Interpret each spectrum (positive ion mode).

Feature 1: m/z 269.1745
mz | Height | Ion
55.0549 | 162 | C4H7+
57.0706 | 209 | C4H9+
67.0548 | 266 | C5H7+
69.0705 | 191 | C5H9+
71.0862 | 105 | C5H11+
79.0547 | 150 | C6H7+
81.0703 | 330 | C6H9+
83.0860 | 120 | C6H11+
93.0702 | 218 | C7H9+
95.0859 | 232 | C7H11+
107.0857 | 114 | C8H11+
109.1014 | 119 | C8H13+
121.1012 | 114 | 
136.0617 | 999 | 
Call: The ion is C15H25O4+. Estimated probability 1.00. RT 5.8 min.

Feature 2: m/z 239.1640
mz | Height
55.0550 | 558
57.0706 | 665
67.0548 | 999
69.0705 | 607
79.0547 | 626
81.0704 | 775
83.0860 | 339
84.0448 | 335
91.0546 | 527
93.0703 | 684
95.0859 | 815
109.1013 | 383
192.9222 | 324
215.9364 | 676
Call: By mass alone: 109.1013 C8H13+, 95.0859 C7H11+, 93.0703 C7H9+, 91.0546 C7H7+, 83.0860 C6H11+, 81.0704 C6H9+, 79.0547 C6H7+, 69.0705 C5H9+, 67.0548 C5H7+, 57.0706 C4H9+, 55.0550 C4H7+. No formula scored well. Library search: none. RT 5.8 min.

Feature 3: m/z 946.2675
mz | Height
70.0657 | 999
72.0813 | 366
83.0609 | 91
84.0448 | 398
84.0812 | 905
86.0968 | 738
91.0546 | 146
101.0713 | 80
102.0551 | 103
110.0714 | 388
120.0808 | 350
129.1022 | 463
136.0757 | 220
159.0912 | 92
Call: By mass alone: 120.0808 C8H10N+, 110.0714 C5H8N3+, 102.0551 C4H8NO2+, 101.0713 C4H9N2O+, 91.0546 C7H7+, 86.0968 C5H12N+, 84.0812 C5H10N+, 84.0448 C4H6NO+, 83.0609 C4H7N2+, 72.0813 C4H10N+, 70.0657 C4H8N+. No formula scored well. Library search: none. RT 5.8 min.

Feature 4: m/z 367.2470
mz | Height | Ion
55.0550 | 329 | C4H7+
67.0548 | 581 | C5H7+
69.0705 | 408 | C5H9+
81.0704 | 999 | C6H9+
83.0860 | 398 | C6H11+
93.0702 | 497 | C7H9+
95.0859 | 943 | C7H11+
105.0701 | 478 | C8H9+
107.0857 | 384 | C8H11+
109.1014 | 756 | C8H13+
119.0856 | 386 | C9H11+
135.1168 | 599 | C10H15+
147.1167 | 906 | C11H15+
161.1323 | 692 | C12H17+
Call: Best ion formula, uncertain: C19H36NaO5+. This ion alone may not settle the call. Estimated probability 0.53. RT 5.7 min.

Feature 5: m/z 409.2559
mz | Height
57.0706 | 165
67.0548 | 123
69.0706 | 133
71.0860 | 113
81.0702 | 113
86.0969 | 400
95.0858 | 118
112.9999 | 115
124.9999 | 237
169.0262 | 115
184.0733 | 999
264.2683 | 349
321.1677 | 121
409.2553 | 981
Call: By mass alone: 95.0858 C7H11+, 86.0969 C5H12N+, 81.0702 C6H9+, 71.0860 C5H11+, 69.0706 C5H9+, 67.0548 C5H7+, 57.0706 C4H9+. No formula scored well. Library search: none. RT 5.7 min.

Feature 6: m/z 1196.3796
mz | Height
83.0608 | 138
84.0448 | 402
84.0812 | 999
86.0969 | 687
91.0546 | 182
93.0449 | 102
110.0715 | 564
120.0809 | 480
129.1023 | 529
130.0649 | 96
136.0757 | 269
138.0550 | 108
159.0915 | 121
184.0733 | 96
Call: By mass alone: 159.0915 C10H11N2+, 130.0649 C9H8N+, 120.0809 C8H10N+, 110.0715 C5H8N3+, 93.0449 C5H5N2+, 91.0546 C7H7+, 86.0969 C5H12N+, 84.0812 C5H10N+, 84.0448 C4H6NO+, 83.0608 C4H7N2+. No formula scored well. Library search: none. RT 5.8 min.

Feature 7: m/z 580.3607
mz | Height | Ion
57.0705 | 83 | C4H9+
60.0814 | 70 | C3H10N+
67.0547 | 82 | C5H7+
70.0656 | 81 | C4H8N+
71.0861 | 50 | C5H11+
81.0704 | 78 | C6H9+
84.0813 | 84 | C5H10N+
86.0968 | 421 | C5H12N+
95.0858 | 77 | C7H11+
98.9845 | 60 | H4O4P+
104.1073 | 113 | C5H14NO+
125.0000 | 217 | C2H6O4P+
184.0733 | 999 | C5H15NO4P+
580.3593 | 94 | C28H55NO9P+ (precursor)
Call: C28H55NO9P+; most likely C28H54NO9P as [M+H]+. No structure assigned. Class: Glycerophospholipids. Estimated probability 0.78. RT 5.8 min.

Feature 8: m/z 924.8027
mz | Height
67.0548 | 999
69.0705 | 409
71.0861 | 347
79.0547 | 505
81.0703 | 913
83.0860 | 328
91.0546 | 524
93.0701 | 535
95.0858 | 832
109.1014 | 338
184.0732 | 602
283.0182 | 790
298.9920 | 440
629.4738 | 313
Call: By mass alone: 109.1014 C8H13+, 95.0858 C7H11+, 93.0701 C7H9+, 91.0546 C7H7+, 83.0860 C6H11+, 81.0703 C6H9+, 79.0547 C6H7+, 71.0861 C5H11+, 69.0705 C5H9+, 67.0548 C5H7+. No formula scored well. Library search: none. RT 5.6 min.

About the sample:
Organism: Mus musculus
Instrument: Q Exactive Plus
Strain: C3H/HeJ
Treatment: uninfected, no treatment
Method: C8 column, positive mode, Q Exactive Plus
Health: healthy
Time: 17 days after infection
Material: oesophagus
Data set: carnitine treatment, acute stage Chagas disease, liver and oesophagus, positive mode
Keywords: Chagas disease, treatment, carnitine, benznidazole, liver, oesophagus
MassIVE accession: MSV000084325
